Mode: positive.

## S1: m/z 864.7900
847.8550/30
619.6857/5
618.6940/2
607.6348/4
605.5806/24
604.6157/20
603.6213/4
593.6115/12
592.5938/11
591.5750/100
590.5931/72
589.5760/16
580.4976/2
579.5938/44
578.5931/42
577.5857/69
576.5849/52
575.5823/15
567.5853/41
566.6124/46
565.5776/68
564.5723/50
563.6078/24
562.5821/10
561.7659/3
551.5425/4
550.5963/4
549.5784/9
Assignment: Best ion formula, uncertain: C54H104NO6+. What was isolated is the M+2 isotope of that ion. Retention time: 70.5 min.

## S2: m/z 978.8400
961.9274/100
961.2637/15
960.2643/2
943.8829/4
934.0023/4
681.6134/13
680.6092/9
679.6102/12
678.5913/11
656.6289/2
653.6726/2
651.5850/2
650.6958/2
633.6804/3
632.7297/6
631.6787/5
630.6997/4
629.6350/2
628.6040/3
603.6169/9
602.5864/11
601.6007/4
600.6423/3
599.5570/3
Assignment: Peaks explained: 681.6134 C46H81O3+, 602.5864 C40H76NO2+. Best ion formula, uncertain: C63H112NO6+. Some main peaks are unassigned, so the spectrum may be mixed. Retention time: 69.6 min.

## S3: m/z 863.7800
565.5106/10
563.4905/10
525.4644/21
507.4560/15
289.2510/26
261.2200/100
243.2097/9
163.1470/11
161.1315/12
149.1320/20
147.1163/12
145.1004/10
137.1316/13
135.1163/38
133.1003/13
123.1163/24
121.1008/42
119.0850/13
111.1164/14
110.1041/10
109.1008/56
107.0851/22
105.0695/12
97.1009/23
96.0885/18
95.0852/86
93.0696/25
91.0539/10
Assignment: Best ion formula, uncertain: C53H103N2O6+. Another ion of the same compound would help confirm this. Retention time: 69.5 min.

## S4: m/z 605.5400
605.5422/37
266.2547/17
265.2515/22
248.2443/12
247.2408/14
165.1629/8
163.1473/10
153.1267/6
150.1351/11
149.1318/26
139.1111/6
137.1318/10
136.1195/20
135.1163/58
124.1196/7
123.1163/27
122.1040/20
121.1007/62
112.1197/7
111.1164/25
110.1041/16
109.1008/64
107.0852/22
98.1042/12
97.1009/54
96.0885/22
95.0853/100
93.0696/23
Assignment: By mass alone: 135.1163 C10H15+, 121.1007 C9H13+, 109.1008 C8H13+, 97.1009 C7H13+, 95.0853 C7H11+. Retention time: 70.7 min.

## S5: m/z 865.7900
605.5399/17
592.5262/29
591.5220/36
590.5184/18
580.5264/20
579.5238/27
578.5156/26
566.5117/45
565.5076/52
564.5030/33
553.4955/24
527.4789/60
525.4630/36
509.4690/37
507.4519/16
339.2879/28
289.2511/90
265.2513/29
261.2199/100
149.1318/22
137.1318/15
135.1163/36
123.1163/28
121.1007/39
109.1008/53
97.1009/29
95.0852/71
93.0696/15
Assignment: Best ion formula, uncertain: C53H105N2O6+. Another ion of the same compound would help confirm this. Retention time: 70.2 min.

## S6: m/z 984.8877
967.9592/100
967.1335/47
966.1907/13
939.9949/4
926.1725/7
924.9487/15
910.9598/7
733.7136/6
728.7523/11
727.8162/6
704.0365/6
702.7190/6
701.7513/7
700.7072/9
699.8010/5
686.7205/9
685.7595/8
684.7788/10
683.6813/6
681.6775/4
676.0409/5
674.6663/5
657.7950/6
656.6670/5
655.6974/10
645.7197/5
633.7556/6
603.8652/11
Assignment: Assigned ions: 701.7513 C49H97O+, 656.6670 C45H86NO+. Best ion formula, uncertain: C63H118NO6+. Retention time: 71.1 min.

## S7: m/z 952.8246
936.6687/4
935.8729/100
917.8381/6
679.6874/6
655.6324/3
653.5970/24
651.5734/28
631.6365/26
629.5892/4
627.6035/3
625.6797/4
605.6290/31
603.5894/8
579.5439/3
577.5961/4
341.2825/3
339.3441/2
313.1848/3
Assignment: Best ion formula, uncertain: C61H110NO6+. Retention time: 70.7 min.

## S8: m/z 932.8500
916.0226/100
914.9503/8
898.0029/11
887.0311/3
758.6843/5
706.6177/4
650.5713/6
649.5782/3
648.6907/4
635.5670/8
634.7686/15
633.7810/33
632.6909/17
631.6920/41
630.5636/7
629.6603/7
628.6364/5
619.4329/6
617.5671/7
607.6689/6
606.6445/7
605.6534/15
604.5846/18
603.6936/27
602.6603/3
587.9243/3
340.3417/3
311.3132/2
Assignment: Best ion formula, uncertain: C59H112NO6+. What was isolated is the M+2 isotope of that ion. Retention time: 70.9 min.

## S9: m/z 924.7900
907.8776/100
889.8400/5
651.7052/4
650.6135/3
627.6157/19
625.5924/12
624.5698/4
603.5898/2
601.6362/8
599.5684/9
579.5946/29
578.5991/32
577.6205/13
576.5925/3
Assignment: Best ion formula, uncertain: C57H107NNaO6+. Another ion of the same compound would help confirm this. Retention time: 69.3 min.

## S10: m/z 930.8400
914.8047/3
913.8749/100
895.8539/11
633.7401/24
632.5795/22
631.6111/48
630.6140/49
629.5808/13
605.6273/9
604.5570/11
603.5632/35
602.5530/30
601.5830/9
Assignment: Best ion formula, uncertain: C59H112NO6+. This scan alone may not settle the call. Retention time: 70.7 min.

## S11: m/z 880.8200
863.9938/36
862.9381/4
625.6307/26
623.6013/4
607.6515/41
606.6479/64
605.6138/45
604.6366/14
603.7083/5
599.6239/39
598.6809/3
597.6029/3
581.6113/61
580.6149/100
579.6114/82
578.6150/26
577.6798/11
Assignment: Best ion formula, uncertain: C55H108NO6+. What was isolated is the M+2 isotope of that ion. Retention time: 70.5 min.

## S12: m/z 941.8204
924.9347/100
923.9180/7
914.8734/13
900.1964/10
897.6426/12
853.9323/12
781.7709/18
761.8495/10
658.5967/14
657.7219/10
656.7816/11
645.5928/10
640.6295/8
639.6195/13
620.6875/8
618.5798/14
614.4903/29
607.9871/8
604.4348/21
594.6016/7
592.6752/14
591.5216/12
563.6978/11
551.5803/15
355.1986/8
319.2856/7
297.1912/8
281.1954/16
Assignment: Best ion formula, uncertain: C59H109N2O6+. Another ion of the same compound would help confirm this. Retention time: 70.2 min.

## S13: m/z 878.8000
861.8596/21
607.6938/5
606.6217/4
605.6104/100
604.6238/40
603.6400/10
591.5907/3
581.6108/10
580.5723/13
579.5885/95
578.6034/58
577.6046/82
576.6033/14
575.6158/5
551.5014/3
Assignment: Best ion formula, uncertain: C55H106NO6+. What was isolated is the M+2 isotope of that ion. Retention time: 71.1 min.

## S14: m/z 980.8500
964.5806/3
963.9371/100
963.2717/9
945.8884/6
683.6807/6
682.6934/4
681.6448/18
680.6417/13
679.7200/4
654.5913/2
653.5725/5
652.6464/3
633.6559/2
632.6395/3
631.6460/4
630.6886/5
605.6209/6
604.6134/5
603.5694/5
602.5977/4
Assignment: Best ion formula, uncertain: C63H112NO6+. What was isolated is the M+2 isotope of that ion. Retention time: 70.4 min.

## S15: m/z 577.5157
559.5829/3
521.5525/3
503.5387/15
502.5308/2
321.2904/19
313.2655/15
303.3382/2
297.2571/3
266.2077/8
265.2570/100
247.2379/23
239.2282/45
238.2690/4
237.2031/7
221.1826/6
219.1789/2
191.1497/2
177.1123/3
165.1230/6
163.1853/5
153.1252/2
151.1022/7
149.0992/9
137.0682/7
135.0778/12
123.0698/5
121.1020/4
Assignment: Best ion formula, uncertain: C37H69O4+. Some main peaks are unassigned, so the spectrum may be mixed. Retention time: 69.6 min.

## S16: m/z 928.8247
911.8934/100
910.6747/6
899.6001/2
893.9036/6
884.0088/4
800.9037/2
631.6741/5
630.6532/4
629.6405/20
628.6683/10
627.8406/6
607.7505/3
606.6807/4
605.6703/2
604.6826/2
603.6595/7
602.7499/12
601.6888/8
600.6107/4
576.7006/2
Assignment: Assigned ions: 631.6741 C44H87O+, 630.6532 C43H84NO+. Best ion formula, uncertain: C59H110NO6+. Some main peaks are unassigned, so the spectrum may be mixed. Retention time: 69.9 min.

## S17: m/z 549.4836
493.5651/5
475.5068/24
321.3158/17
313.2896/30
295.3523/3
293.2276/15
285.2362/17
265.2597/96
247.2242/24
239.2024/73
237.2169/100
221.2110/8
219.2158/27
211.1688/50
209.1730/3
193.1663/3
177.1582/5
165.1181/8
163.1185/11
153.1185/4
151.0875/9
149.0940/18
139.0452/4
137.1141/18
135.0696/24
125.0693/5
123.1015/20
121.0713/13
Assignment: Ion formula C35H65O4+; adduct and structure open. This scan alone may not settle the call. Some main peaks are unassigned, so the spectrum may be mixed. Retention time: 69.7 min.

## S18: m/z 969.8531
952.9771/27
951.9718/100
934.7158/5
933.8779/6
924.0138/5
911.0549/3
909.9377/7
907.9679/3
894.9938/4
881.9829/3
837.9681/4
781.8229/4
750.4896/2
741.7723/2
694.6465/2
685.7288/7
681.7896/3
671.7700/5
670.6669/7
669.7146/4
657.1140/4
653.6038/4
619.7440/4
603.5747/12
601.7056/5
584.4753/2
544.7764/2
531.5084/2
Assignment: Ion formula C61H113N2O6+; adduct and structure open. Another ion of the same compound would help confirm this. Some main peaks are unassigned, so the spectrum may be mixed. Retention time: 70.8 min.

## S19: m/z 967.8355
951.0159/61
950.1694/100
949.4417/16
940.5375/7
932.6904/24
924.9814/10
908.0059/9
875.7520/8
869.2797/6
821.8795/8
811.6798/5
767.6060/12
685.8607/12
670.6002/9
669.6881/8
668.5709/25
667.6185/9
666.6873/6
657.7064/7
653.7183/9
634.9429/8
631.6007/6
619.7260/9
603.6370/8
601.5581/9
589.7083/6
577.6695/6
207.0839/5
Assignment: Best ion formula, uncertain: C61H111N2O6+. Another ion of the same compound would help confirm this. Retention time: 70.2 min.

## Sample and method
Sample origin: Mus musculus
MS platform: LTQ Orbitrap Velos
This injection: material: lung; time: 2 days; method: lipidomics LC-MS/MS positive mode, LTQ Orbitrap Velos
Dataset: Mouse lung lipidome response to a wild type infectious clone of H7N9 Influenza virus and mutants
